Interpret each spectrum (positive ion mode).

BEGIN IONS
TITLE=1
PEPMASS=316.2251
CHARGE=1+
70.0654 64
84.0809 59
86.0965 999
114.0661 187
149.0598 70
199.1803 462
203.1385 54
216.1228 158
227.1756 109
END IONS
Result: Small ions: 114.0661 C4H8N3O+, 86.0965 C5H12N+, 84.0809 C5H10N+, 70.0654 C4H8N+. No confident formula. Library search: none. RT 75 s.

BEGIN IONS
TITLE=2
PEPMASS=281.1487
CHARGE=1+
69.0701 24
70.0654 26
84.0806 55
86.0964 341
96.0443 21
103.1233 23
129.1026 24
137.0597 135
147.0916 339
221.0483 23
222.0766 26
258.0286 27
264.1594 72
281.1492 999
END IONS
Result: Ion formula probably C14H21N2O4+. This scan alone may not settle the call. RT 75 s.
Annotated peaks: 69.0701 = C5H9+; 70.0654 = C4H8N+; 84.0806 = C5H10N+; 86.0964 = C5H12N+; 96.0443 = C5H6NO+; 103.1233 = C5H15N2+; 129.1026 = C6H13N2O+; 137.0597 = C8H9O2+; 147.0916 = C9H11N2+; 222.0766 = C11H12NO4+ (loss of C3H9N); 281.1492 = precursor

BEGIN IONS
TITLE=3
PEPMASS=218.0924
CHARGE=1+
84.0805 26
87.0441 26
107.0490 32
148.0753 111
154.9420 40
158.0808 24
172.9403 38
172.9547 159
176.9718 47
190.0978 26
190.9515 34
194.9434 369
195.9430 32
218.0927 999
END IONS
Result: Small ions: 107.0490 C7H7O+, 87.0441 C4H7O2+, 84.0805 C5H10N+. No confident formula. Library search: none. RT 81 s.

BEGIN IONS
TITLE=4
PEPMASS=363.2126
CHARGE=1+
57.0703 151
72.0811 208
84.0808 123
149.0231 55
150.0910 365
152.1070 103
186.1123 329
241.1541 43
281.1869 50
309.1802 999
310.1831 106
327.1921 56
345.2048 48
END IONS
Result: Ion C16H31N2O7+, likely [M+H]+ of C16H30N2O7; structure open. RT 87 s.
Annotated peaks: 57.0703 = C4H9+; 72.0811 = C4H10N+; 84.0808 = C5H10N+; 149.0231 = C8H5O3+; 150.0910 = C9H12NO+; 152.1070 = C9H14NO+; 186.1123 = C9H16NO3+; 241.1541 = C12H21N2O3+; 281.1869 = C15H25N2O3+ (loss of CH6O4); 309.1802 = C16H25N2O4+ (loss of 3 H2O); 327.1921 = C16H27N2O5+ (loss of 2 H2O)

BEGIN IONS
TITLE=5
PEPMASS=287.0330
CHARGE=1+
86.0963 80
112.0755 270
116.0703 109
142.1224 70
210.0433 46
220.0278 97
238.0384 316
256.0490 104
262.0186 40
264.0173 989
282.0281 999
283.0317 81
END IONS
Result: Small ions: 112.0755 C6H10NO+, 86.0963 C5H12N+. No confident formula. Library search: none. RT 90 s.

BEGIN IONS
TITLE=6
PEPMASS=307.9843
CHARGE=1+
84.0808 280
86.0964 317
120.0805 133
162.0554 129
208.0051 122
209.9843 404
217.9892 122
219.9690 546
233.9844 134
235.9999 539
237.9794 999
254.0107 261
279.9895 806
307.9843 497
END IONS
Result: Likely iron adduct ion: FeC11H10NO6+. RT 91 s.

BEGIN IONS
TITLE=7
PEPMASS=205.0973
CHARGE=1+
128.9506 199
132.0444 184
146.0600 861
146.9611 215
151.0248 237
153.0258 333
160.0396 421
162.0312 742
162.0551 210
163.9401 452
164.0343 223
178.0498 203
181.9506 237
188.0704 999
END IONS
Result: [M+H]+ of C11H12N2O2; best candidate, uncertain: Tryptophan, NC(Cc1c[nH]c2ccccc12)C(=O)O. Some main peaks are unassigned, so the spectrum may be mixed. RT 91 s.

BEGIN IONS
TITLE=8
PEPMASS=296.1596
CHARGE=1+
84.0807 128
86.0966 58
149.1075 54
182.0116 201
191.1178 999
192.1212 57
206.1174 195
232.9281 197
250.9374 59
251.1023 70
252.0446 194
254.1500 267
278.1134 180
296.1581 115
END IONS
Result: Mass differences fit C2H2O to 254.1500. Small ions: 149.1075 C9H13N2+, 86.0966 C5H12N+, 84.0807 C5H10N+. No confident formula. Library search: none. RT 92 s.

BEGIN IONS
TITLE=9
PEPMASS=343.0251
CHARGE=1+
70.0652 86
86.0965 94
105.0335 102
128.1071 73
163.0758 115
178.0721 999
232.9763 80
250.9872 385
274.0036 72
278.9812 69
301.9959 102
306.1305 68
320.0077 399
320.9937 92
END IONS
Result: Small ions: 128.1071 C7H14NO+, 86.0965 C5H12N+, 70.0652 C4H8N+. No confident formula. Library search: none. RT 93 s.

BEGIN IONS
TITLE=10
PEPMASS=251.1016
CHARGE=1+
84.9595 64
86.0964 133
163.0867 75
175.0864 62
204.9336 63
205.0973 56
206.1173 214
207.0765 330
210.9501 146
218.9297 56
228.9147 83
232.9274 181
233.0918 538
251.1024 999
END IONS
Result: Composition C12H15N2O4+; not identified further. This scan alone may not settle the call. RT 97 s.
Annotated peaks: 163.0867 = C9H11N2O+ (loss of C3H4O3); 175.0864 = C10H11N2O+ (loss of C2H4O3); 205.0973 = C11H13N2O2+ (loss of CH2O2); 207.0765 = C10H11N2O3+ (loss of C2H4O); 233.0918 = C12H13N2O3+ (loss of H2O); 251.1024 = precursor

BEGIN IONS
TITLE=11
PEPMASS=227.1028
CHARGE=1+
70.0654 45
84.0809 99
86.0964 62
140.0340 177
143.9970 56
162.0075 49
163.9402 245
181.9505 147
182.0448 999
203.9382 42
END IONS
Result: Ion formula probably C10H15N2O4+. RT 118 s.
Annotated peaks: 70.0654 = C4H8N+; 84.0809 = C5H10N+; 86.0964 = C5H12N+; 140.0340 = C6H6NO3+ (loss of C4H9NO); 182.0448 = C8H8NO4+ (loss of C2H7N)

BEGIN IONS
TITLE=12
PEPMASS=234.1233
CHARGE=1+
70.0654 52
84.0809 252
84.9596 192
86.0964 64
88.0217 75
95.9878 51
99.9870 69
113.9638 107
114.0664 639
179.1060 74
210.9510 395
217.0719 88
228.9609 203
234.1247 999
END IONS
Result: Small ions: 114.0664 C4H8N3O+, 86.0964 C5H12N+, 84.0809 C5H10N+, 70.0654 C4H8N+. No confident formula. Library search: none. RT 120 s.

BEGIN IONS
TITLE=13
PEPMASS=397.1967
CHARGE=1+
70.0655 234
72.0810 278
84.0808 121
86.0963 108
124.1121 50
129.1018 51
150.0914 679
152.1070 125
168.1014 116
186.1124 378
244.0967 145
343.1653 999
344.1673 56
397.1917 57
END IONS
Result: Ion C19H29N2O7+, likely [M+H]+ of C19H28N2O7; structure open. RT 123 s.
Annotated peaks: 70.0655 = C4H8N+; 72.0810 = C4H10N+; 84.0808 = C5H10N+; 86.0963 = C5H12N+; 124.1121 = C8H14N+; 129.1018 = C6H13N2O+; 150.0914 = C9H12NO+; 152.1070 = C9H14NO+; 168.1014 = C9H14NO2+; 186.1124 = C9H16NO3+; 343.1653 = C19H23N2O4+ (loss of 3 H2O)

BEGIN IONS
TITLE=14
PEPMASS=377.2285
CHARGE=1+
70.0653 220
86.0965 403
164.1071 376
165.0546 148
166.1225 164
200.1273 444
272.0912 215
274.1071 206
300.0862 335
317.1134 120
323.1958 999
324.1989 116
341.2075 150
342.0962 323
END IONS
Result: Ion C17H33N2O7+, likely [M+H]+ of C17H32N2O7; structure open. RT 124 s.
Annotated peaks: 70.0653 = C4H8N+; 86.0965 = C5H12N+; 164.1071 = C10H14NO+; 165.0546 = C9H9O3+; 166.1225 = C10H16NO+; 200.1273 = C10H18NO3+; 323.1958 = C17H27N2O4+ (loss of 3 H2O); 341.2075 = C17H29N2O5+ (loss of 2 H2O)

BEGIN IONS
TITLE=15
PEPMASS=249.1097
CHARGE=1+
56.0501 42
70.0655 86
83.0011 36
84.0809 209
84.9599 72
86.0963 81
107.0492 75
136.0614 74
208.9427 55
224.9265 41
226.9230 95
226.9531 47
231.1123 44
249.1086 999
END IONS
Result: Small ions: 107.0492 C7H7O+, 86.0963 C5H12N+, 84.0809 C5H10N+, 70.0655 C4H8N+, 56.0501 C3H6N+. No confident formula. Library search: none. RT 124 s.

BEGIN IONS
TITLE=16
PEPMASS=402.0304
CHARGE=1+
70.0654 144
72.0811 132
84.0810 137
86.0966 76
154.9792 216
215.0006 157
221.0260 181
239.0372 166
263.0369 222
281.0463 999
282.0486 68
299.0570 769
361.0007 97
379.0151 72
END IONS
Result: Small ions: 86.0966 C5H12N+, 84.0810 C5H10N+, 72.0811 C4H10N+, 70.0654 C4H8N+. Tentative formulas, best first: C18H13ClN3O4S+ (score 0.11, explains 86%). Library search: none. RT 126 s.

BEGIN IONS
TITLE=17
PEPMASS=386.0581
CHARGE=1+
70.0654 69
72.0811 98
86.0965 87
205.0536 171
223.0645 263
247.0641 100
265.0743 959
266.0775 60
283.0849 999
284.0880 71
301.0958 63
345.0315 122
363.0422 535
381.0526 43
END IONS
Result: Small ions: 86.0965 C5H12N+, 72.0811 C4H10N+, 70.0654 C4H8N+. No confident formula. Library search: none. RT 126 s.

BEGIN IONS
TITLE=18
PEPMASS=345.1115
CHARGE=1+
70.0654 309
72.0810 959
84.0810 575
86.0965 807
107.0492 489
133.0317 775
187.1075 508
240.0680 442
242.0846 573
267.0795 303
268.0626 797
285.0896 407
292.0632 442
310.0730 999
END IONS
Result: Ion formula probably C14H21N2O6S+. RT 130 s.
Annotated peaks: 70.0654 = C4H8N+; 72.0810 = C4H10N+; 84.0810 = C5H10N+; 86.0965 = C5H12N+; 107.0492 = C7H7O+; 133.0317 = C5H9O2S+; 187.1075 = C8H15N2O3+; 240.0680 = C11H14NO3S+; 242.0846 = C11H16NO3S+; 267.0795 = C12H15N2O3S+ (loss of C2H6O3); 268.0626 = C12H14NO4S+ (loss of C2H7NO2); 285.0896 = C12H17N2O4S+ (loss of C2H4O2); 292.0632 = C14H14NO4S+ (loss of 2 H2O + NH3); 310.0730 = C14H16NO5S+ (loss of H2O + NH3)

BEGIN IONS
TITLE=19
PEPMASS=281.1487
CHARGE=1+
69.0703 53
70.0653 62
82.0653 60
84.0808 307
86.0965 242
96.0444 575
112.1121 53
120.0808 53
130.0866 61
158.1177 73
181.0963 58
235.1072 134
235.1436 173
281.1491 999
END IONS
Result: Tentatively 3-methyl-2-(2-pyridin-3-yloxypropanoylamino)pentanoic acid, CCC(C)C(NC(=O)C(C)Oc1cccnc1)C(=O)O or a related isomer (C14H20N2O4, [M+H]+). Likely class: Carboxylic acids and derivatives. RT 130 s.
Structure candidates for C14H20N2O4 [M+H]+, most likely first: 61% 3-methyl-2-(2-pyridin-3-yloxypropanoylamino)pentanoic acid, CCC(C)C(NC(=O)C(C)Oc1cccnc1)C(=O)O; 39% something else
Annotated peaks: 69.0703 = C5H9+; 70.0653 = C4H8N+; 82.0653 = C5H8N+; 84.0808 = C5H10N+; 86.0965 = C5H12N+; 96.0444 = C5H6NO+; 112.1121 = C7H14N+; 120.0808 = C8H10N+; 130.0866 = C6H12NO2+; 158.1177 = C8H16NO2+; 181.0963 = C9H13N2O2+; 235.1072 = C12H15N2O3+ (loss of C2H6O); 235.1436 = C13H19N2O2+ (loss of CH2O2); 281.1491 = precursor

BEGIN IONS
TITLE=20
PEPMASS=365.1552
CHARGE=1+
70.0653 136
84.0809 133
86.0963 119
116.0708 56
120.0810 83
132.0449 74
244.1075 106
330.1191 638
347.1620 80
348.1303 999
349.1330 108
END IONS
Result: Mass differences fit H2O + NH3 to 330.1191. Small ions: 120.0810 C8H10N+, 116.0708 C5H10NO2+, 86.0963 C5H12N+, 84.0809 C5H10N+, 70.0653 C4H8N+. No confident formula. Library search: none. RT 133 s.

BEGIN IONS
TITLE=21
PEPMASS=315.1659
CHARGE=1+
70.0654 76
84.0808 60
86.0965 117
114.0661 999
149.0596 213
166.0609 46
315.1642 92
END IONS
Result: Ion C13H23N4O5+, likely [M+H]+ of C13H22N4O5; structure open. RT 133 s.
Annotated peaks: 70.0654 = C4H8N+; 84.0808 = C5H10N+; 86.0965 = C5H12N+; 114.0661 = C4H8N3O+; 149.0596 = C9H9O2+; 166.0609 = C7H8N3O2+; 315.1642 = precursor

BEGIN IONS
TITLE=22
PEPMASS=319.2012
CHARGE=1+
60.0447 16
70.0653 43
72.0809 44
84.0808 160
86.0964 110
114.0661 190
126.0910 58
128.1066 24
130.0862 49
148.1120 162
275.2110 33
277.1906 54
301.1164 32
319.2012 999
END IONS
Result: Ion formula probably C18H27N2O3+. RT 134 s.
Annotated peaks: 60.0447 = C2H6NO+; 70.0653 = C4H8N+; 72.0809 = C4H10N+; 84.0808 = C5H10N+; 86.0964 = C5H12N+; 126.0910 = C7H12NO+; 128.1066 = C7H14NO+; 130.0862 = C6H12NO2+; 148.1120 = C10H14N+; 275.2110 = C17H27N2O+ (loss of CO2); 277.1906 = C16H25N2O2+ (loss of C2H2O); 319.2012 = precursor

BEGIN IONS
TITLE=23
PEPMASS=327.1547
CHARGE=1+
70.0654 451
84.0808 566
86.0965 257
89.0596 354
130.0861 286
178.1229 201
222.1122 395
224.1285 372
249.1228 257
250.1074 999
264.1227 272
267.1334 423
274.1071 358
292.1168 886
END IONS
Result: Ion formula probably C15H23N2O6+. Another ion of the same compound would help confirm this. RT 135 s.
Annotated peaks: 70.0654 = C4H8N+; 84.0808 = C5H10N+; 86.0965 = C5H12N+; 89.0596 = C4H9O2+; 130.0861 = C6H12NO2+; 178.1229 = C11H16NO+; 222.1122 = C12H16NO3+; 224.1285 = C12H18NO3+; 249.1228 = C13H17N2O3+ (loss of C2H6O3); 250.1074 = C13H16NO4+ (loss of C2H7NO2); 264.1227 = C14H18NO4+ (loss of CH5NO2); 267.1334 = C13H19N2O4+ (loss of C2H4O2); 274.1071 = C15H16NO4+ (loss of 2 H2O + NH3); 292.1168 = C15H18NO5+ (loss of H2O + NH3)

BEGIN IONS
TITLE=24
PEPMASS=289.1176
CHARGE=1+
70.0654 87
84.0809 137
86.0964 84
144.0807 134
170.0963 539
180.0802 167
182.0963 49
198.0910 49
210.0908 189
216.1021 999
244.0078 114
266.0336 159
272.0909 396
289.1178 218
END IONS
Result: [M+H]+ of C15H16N2O4; best candidate, uncertain: O=C(O)CCC1NC(C(=O)O)Cc2c1[nH]c1ccccc21. Likely class: Harmala alkaloids. RT 135 s.
Structure candidates for C15H16N2O4 [M+H]+, most likely first: 56% O=C(O)CCC1NC(C(=O)O)Cc2c1[nH]c1ccccc21; 4% O=C(O)CCC1(C(=O)O)NCCc2c1[nH]c1ccccc21; 40% something else
Annotated peaks: 70.0654 = C4H8N+; 84.0809 = C5H10N+; 86.0964 = C5H12N+; 144.0807 = C10H10N+; 170.0963 = C12H12N+; 180.0802 = C13H10N+; 182.0963 = C13H12N+; 198.0910 = C13H12NO+ (loss of C2H5NO3); 210.0908 = C14H12NO+ (loss of CH5NO3); 216.1021 = C13H14NO2+ (loss of C2H3NO2); 272.0909 = C15H14NO4+ (loss of NH3); 289.1178 = precursor

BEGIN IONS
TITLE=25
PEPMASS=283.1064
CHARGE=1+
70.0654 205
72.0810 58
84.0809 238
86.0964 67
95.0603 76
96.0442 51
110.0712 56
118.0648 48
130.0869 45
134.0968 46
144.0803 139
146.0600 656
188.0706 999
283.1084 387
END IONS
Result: Ion formula probably C16H15N2O3+. This scan alone may not settle the call. RT 135 s.
Structure candidates for C16H15N2O3 [M]+, most likely first: 18% O=C(O)C(Cc1c[nH]c2ccccc12)[n+]1cccc(O)c1 (in silico); 82% something else
Annotated peaks: 70.0654 = C4H8N+; 95.0603 = C5H7N2+; 96.0442 = C5H6NO+; 118.0648 = C8H8N+; 144.0803 = C10H10N+; 146.0600 = C9H8NO+; 188.0706 = C11H10NO2+ (loss of C5H5NO); 283.1084 = precursor

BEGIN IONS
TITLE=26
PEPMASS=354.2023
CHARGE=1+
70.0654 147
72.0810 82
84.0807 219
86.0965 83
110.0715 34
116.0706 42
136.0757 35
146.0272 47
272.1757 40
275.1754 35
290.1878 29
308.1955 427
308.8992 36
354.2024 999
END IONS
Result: Tentative formulas, best first: C17H28N3O5+ (score 0.89, explains 85%). Top candidate: [M+H]+ of C17H27N3O5. If C17H28N3O5+: main product ions: 308.1955 C16H26N3O3+, 275.1754 C16H23N2O2+, 272.1757 C16H22N3O+, 136.0757 C8H10NO+, 116.0706 C5H10NO2+, 110.0715 C5H8N3+, 86.0965 C5H12N+, 84.0807 C5H10N+, 72.0810 C4H10N+, 70.0654 C4H8N+. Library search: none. RT 137 s.

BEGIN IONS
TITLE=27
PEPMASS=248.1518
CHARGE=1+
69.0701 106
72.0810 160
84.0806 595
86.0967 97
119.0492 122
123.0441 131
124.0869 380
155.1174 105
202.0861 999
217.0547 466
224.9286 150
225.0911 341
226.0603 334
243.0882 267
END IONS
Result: Small ions: 124.0869 C6H10N3+, 86.0967 C5H12N+, 84.0806 C5H10N+, 72.0810 C4H10N+, 69.0701 C5H9+. No confident formula. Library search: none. RT 150 s.

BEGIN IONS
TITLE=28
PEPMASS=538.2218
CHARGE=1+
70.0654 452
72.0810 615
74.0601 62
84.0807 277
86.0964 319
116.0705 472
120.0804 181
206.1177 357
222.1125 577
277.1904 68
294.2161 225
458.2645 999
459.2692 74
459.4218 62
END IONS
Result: Ion C25H36N3O8S+, likely [M+H]+ of C25H35N3O8S; structure open. RT 158 s.
Annotated peaks: 70.0654 = C4H8N+; 72.0810 = C4H10N+; 74.0601 = C3H8NO+; 84.0807 = C5H10N+; 86.0964 = C5H12N+; 116.0705 = C5H10NO2+; 120.0804 = C8H10N+; 206.1177 = C12H16NO2+; 222.1125 = C12H16NO3+; 277.1904 = C16H25N2O2+; 458.2645 = C25H36N3O5+ (loss of SO3)

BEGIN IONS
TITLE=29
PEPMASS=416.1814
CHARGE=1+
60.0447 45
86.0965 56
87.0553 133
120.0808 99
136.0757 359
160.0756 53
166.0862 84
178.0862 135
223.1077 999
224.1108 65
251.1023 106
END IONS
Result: Likely Ser-Tyr-Phe, NC(CO)C(=O)NC(Cc1ccc(O)cc1)C(=O)NC(Cc1ccccc1)C(=O)O or a close isomer (C21H25N3O6, [M+H]+). RT 162 s.
Structure candidates for C21H25N3O6 [M+H]+, most likely first: 72% Ser-Tyr-Phe, NC(CO)C(=O)NC(Cc1ccc(O)cc1)C(=O)NC(Cc1ccccc1)C(=O)O; 3% Ser-Phe-Tyr, NC(CO)C(=O)NC(Cc1ccccc1)C(=O)NC(Cc1ccc(O)cc1)C(=O)O; 25% something else
Annotated peaks: 60.0447 = C2H6NO+; 86.0965 = C5H12N+; 87.0553 = C3H7N2O+; 120.0808 = C8H10N+; 136.0757 = C8H10NO+; 160.0756 = C10H10NO+; 166.0862 = C9H12NO2+; 178.0862 = C10H12NO2+; 223.1077 = C11H15N2O3+; 251.1023 = C12H15N2O4+

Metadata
Species: Mus musculus
Instrument: Q Exactive
Preparation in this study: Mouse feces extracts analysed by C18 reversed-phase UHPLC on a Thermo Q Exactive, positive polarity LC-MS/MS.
Medium: normal chow diet
Genotype: ob/ob leptin-deficient
Material: feces
Dataset: SEED - Fpr1
Accession: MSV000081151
